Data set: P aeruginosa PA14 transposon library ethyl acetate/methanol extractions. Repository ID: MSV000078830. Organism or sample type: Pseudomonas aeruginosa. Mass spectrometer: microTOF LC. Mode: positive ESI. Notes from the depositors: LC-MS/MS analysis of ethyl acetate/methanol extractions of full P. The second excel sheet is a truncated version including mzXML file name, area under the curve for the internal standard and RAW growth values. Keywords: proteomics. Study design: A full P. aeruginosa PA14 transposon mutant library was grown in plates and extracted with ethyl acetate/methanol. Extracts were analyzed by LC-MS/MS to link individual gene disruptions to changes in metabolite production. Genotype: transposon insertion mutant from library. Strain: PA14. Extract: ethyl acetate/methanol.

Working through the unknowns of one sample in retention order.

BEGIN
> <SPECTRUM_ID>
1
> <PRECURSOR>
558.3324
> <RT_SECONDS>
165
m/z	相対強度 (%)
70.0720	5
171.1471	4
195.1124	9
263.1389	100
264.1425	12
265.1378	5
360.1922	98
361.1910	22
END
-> [M+H]+ of C29H43N5O6; probably CC(C)C(N)C(=O)NC(C(=O)N1CCCC1C(=O)N1CCCC1C(=O)NC(Cc1ccccc1)C(=O)O)C(C)C or a near isomer.
Peaks:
  195.1124 C10H15N2O2+
  263.1389 C14H19N2O3+
  265.1378 C10H21N2O6+
  360.1922 C19H26N3O4+
  361.1910 C18H25N4O4+
Chance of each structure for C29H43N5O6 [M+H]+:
  CC(C)C(N)C(=O)NC(C(=O)N1CCCC1C(=O)N1CCCC1C(=O)NC(Cc1ccccc1)C(=O)O)C(C)C (0.76)
  none of these (0.24)

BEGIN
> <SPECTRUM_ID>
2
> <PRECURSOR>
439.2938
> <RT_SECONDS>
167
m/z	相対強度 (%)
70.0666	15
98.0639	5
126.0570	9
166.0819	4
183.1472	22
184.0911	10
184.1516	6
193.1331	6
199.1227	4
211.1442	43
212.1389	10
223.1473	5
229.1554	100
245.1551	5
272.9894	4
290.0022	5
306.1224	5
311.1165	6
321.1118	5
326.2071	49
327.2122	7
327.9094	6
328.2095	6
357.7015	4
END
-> Tentative composition C22H39N4O5+.
Peaks:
  70.0666 C4H8N+
  166.0819 C4H12N3O4+
  183.1472 C10H19N2O+
  184.0911 C4H14N3O5+
  193.1331 C11H17N2O+
  199.1227 C13H15N2+
  211.1442 C11H19N2O2+
  212.1389 C10H18N3O2+
  223.1473 C17H19+
  229.1554 C11H21N2O3+
  245.1551 C16H21O2+
  326.2071 C16H28N3O4+
Chance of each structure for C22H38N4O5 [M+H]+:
  CC(C)CC(N)C(=O)N1CCCC1C(=O)N1CCCC1C(=O)NC(CC(C)C)C(=O)O (0.06)
  CCC(C)C(N)C(=O)N1CCCC1C(=O)N1CCCC1C(=O)NC(C(=O)O)C(C)CC (in silico) (0.04)
  CCC(C)C(N)C(=O)N1CCCC1C(=O)N1CCCC1C(=O)NC(CC(C)C)C(=O)O (in silico) (0.03)
  none of these (0.87)

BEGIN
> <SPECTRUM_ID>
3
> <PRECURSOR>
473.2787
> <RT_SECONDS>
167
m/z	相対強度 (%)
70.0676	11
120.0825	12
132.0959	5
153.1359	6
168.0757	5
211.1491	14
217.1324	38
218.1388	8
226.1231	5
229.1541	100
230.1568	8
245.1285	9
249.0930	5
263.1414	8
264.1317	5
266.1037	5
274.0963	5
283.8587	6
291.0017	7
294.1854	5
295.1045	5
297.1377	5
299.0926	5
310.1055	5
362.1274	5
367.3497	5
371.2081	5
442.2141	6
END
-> C25H37N4O5+; most likely C25H36N4O5 as [M+H]+. No structure assigned. Class: Polypeptides. This scan alone may not settle the call.
Peaks:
  120.0825 C8H10N+
  168.0757 C7H10N3O2+
  211.1491 C16H19+
  217.1324 C13H17N2O+
  218.1388 C10H20NO4+
  226.1231 C15H16NO+
  229.1541 C11H21N2O3+
  245.1285 C14H17N2O2+
  249.0930 C17H13O2+
  264.1317 C13H18N3O3+
  266.1037 C13H16NO5+
  294.1854 C20H24NO+
  295.1045 C12H15N4O5+
  297.1377 C16H17N4O2+
  299.0926 C17H15O5+
  371.2081 C20H27N4O3+
Chance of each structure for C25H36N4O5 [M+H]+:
  CCC(C)C(NC(=O)C1CCCN1C(=O)C(Cc1ccccc1)NC(=O)C1CCCN1)C(=O)O (in silico) (0.15)
  CC(C)CC(NC(=O)C1CCCN1C(=O)C(Cc1ccccc1)NC(=O)C1CCCN1)C(=O)O (in silico) (0.03)
  none of these (0.82)

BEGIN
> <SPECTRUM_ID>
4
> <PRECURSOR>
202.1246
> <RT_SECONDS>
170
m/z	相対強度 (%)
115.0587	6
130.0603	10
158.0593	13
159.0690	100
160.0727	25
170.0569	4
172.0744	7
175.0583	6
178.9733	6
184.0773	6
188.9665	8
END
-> Tentative composition C13H16NO+. This scan alone may not settle the call.
Peaks:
  158.0593 C10H8NO+ loss of C3H8
  172.0744 C11H10NO+ loss of C2H6
Chance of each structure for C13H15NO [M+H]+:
  2-butyl-1H-quinolin-4-one, CCCCc1cc(=O)c2ccccc2[nH]1 (0.40)
  2-(2-methylpropyl)-1H-quinolin-4-one, CC(C)Cc1cc(=O)c2ccccc2[nH]1 (0.04)
  none of these (0.56)

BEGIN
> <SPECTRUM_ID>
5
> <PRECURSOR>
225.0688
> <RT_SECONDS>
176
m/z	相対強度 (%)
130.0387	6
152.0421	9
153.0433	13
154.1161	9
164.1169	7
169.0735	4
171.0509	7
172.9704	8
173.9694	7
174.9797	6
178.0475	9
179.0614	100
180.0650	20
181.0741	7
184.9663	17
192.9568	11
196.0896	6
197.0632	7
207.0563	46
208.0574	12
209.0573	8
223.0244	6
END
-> [M+H]+ of C13H8N2O2: phenazine-1-carboxylic acid, O=C(O)c1cccc2nc3ccccc3nc12. Class: Diazanaphthalenes. This scan alone may not settle the call.
Peaks:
  179.0614 C12H7N2+ loss of CH2O2
  181.0741 C12H9N2+ loss of CO2
  207.0563 C13H7N2O+ loss of H2O
Chance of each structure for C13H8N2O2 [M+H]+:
  phenazine-1-carboxylic acid, O=C(O)c1cccc2nc3ccccc3nc12 (0.90)
  none of these (0.10)

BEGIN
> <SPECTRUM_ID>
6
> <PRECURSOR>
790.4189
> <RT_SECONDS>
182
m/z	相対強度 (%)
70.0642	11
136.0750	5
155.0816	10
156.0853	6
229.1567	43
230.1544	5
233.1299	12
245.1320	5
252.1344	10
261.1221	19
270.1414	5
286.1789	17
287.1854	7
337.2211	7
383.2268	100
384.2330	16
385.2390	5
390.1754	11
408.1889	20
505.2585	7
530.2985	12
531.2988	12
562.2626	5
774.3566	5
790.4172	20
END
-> [M+H]+ of C41H55N7O9; probably CCC(C)C(NC(=O)C1CCCN1C(=O)CNC(=O)C1CCCN1C(=O)C(Cc1ccccc1)NC(=O)C1CCCN1C(=O)C(N)Cc1ccc(O)cc1)C(=O)O or a near isomer.
Peaks:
  70.0642 C4H8N+
  136.0750 C8H10NO+
  155.0816 C7H11N2O2+
  230.1544 C15H20NO+
  245.1320 C19H17+
  252.1344 C12H18N3O3+
  270.1414 C7H20N5O6+
  790.4172 precursor
Chance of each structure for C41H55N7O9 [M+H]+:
  CCC(C)C(NC(=O)C1CCCN1C(=O)CNC(=O)C1CCCN1C(=O)C(Cc1ccccc1)NC(=O)C1CCCN1C(=O)C(N)Cc1ccc(O)cc1)C(=O)O (0.71)
  none of these (0.29)

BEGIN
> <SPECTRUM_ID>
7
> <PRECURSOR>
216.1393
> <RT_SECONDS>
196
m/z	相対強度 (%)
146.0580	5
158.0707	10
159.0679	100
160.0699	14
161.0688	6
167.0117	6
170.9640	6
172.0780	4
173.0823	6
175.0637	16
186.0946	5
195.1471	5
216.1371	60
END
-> Tentatively Pseudane V, CCCCCc1cc(=O)c2ccccc2[nH]1 (C14H17NO, [M+H]+). Class: Quinolines and derivatives.
Chance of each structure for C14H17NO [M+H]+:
  Pseudane V, CCCCCc1cc(=O)c2ccccc2[nH]1 (0.52)
  2-isopentylquinoline-4-one, CC(C)CCc1cc(=O)c2ccccc2[nH]1 (0.10)
  none of these (0.38)

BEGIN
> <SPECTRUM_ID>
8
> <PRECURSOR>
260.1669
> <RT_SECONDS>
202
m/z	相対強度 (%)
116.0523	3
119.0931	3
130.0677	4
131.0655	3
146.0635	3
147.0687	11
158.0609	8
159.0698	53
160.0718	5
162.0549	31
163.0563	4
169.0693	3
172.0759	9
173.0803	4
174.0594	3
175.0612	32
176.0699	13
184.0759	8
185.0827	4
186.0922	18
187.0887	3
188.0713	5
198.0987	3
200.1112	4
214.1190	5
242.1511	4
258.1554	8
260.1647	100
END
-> Probably not a sample metabolite as such: calcium adduct ion, CaC15H26N+.

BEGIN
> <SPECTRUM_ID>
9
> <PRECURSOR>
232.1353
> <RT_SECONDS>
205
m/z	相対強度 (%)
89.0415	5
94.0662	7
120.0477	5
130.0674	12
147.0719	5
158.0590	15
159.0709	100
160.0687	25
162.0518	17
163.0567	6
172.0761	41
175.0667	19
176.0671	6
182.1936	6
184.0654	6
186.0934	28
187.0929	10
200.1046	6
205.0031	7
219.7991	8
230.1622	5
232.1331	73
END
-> Tentative composition C14H18NO2+. This scan alone may not settle the call. Much of the strong signal is not assigned to this ion.

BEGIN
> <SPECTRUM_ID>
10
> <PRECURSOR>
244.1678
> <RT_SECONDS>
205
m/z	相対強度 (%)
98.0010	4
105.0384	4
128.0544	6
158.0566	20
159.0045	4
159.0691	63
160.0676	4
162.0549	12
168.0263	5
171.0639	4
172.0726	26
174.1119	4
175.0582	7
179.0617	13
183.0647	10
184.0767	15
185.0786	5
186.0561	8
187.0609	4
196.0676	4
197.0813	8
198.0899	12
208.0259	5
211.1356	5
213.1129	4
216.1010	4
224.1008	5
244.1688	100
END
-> Tentative composition C16H22NO+.

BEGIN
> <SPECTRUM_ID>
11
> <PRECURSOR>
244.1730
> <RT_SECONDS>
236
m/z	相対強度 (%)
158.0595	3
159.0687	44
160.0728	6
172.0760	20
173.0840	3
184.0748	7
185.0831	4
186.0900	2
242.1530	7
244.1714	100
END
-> Tentatively HHQ, CCCCCCCc1cc(=O)c2ccccc2[nH]1 (C16H21NO, [M+H]+). This scan alone may not settle the call.
Peaks:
  158.0595 C10H8NO+ loss of C6H14
  172.0760 C11H10NO+ loss of C5H12
  186.0900 C12H12NO+ loss of C4H10
  244.1714 precursor
Chance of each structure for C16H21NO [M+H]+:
  HHQ, CCCCCCCc1cc(=O)c2ccccc2[nH]1 (0.65)
  none of these (0.35)

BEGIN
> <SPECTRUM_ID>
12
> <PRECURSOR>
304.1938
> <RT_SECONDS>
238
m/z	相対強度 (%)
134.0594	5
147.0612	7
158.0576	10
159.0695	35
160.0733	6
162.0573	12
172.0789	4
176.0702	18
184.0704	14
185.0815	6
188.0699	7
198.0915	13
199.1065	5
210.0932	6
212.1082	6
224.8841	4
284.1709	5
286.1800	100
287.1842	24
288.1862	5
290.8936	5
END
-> Tentative composition C18H26NO3+.
Peaks:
  134.0594 C8H8NO+
  176.0702 C10H10NO2+
  188.0699 C11H10NO2+
  286.1800 C18H24NO2+ loss of H2O

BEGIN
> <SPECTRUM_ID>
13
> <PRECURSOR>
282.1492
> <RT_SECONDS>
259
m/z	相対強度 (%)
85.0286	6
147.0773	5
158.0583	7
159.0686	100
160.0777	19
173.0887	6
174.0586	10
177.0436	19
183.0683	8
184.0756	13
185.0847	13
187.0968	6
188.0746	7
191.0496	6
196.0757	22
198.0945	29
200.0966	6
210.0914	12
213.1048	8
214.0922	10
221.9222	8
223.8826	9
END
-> Tentative composition C18H20NO2+. This scan alone may not settle the call.
Peaks:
  85.0286 C4H5O2+
  158.0583 C10H8NO+
  184.0756 C12H10NO+ loss of C6H10O
  196.0757 C13H10NO+ loss of C5H10O
  210.0914 C14H12NO+ loss of C4H8O

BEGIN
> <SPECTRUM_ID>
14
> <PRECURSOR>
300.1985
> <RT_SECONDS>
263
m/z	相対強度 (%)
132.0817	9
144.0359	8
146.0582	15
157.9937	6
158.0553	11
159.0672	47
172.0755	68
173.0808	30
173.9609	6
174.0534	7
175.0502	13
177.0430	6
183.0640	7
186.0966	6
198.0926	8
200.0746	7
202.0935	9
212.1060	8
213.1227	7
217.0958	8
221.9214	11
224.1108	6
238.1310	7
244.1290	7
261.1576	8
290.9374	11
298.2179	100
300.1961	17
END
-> Tentative composition C19H26NO2+.

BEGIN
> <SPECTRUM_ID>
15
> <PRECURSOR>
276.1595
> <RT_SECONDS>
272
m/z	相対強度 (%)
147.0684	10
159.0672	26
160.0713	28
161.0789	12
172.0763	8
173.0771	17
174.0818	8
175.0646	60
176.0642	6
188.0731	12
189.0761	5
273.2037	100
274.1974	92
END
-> Tentative composition C16H22NO3+. Much of the strong signal is not assigned to this ion.

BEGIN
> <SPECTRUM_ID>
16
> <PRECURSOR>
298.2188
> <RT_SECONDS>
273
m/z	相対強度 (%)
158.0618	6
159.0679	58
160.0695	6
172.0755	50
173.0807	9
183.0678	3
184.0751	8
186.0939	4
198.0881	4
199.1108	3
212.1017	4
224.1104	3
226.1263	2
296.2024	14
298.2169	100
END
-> [M+H]+ of C20H27NO; a weak lead is CCCCCCCCC=CCc1cc(=O)c2ccccc2[nH]1 or something close to it.
Peaks:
  158.0618 C10H8NO+
  172.0755 C11H10NO+
  184.0751 C12H10NO+
  199.1108 C14H15O+ loss of C6H13N
  298.2169 precursor
Chance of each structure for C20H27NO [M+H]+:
  CCCCCCCCC=CCc1cc(=O)c2ccccc2[nH]1 (0.51)
  2-[(E)-dec-1-enyl]-1-methylquinolin-4-one, CCCCCCCCC=Cc1cc(=O)c2ccccc2n1C (0.06)
  2-octyl-1-prop-1-enylquinolin-4-one, CC=Cn1c(CCCCCCCC)cc(=O)c2ccccc21 (0.04)
  none of these (0.39)

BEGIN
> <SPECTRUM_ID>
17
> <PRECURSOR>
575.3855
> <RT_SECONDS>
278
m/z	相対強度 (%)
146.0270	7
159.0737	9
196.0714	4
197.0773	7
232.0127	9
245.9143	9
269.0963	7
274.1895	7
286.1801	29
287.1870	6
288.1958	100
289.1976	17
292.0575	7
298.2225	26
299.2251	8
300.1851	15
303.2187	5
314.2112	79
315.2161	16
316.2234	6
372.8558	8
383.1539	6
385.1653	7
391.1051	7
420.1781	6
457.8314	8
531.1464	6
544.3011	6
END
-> C36H51N2O4+; most likely C18H25NO2 as [2M+H]+. No structure assigned. Class: Quinolines and derivatives. Another ion of the same compound would help confirm this.
Peaks:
  269.0963 C20H13O+
  286.1801 C18H24NO2+
  288.1958 C18H26NO2+
  292.0575 C17H10NO4+
  314.2112 C20H28NO2+
  316.2234 C20H30NO2+

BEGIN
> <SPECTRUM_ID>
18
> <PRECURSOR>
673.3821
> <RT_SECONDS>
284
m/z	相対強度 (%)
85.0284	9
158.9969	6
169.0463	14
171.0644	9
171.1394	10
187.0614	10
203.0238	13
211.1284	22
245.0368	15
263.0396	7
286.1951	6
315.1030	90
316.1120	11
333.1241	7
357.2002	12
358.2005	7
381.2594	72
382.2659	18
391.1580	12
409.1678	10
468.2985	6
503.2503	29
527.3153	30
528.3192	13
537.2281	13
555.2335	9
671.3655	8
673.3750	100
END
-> Tentative composition C32H58NaO13+. This scan alone may not settle the call.
Peaks:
  85.0284 C4H5O2+
  169.0463 C6H10NaO4+
  171.1394 C10H19O2+
  187.0614 C8H11O5+
  211.1284 C10H20NaO3+
  527.3153 C26H48NaO9+
  673.3750 precursor
Chance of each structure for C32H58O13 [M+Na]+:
  Rha-Rha-C10-C10, CCCCCCCC(CC(=O)O)OC(=O)CC(CCCCCCC)OC1OC(C)C(O)C(O)C1OC1OC(C)C(O)C(O)C1O (0.24)
  CC1OC(OC2C(OCCCCCCCCCC(=O)OCCCCCCCCCC(=O)O)OC(C)C(O)C2O)C(O)C(O)C1O (0.04)
  CCCCCCCC(CC(=O)O)OC(=O)CC(CCCCCCC)OC1OC(C)C(O)C(OC2OC(C)C(O)C(O)C2O)C1O (0.03)
  none of these (0.69)

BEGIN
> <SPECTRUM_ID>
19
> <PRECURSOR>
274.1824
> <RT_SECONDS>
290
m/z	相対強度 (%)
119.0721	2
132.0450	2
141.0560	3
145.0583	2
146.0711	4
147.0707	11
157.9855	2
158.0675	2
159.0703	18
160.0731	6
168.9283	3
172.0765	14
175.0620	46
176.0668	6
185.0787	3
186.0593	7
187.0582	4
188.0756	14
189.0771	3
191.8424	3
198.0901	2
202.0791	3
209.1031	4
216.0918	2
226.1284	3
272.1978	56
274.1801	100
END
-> Tentative composition C17H24NO2+. This scan alone may not settle the call.
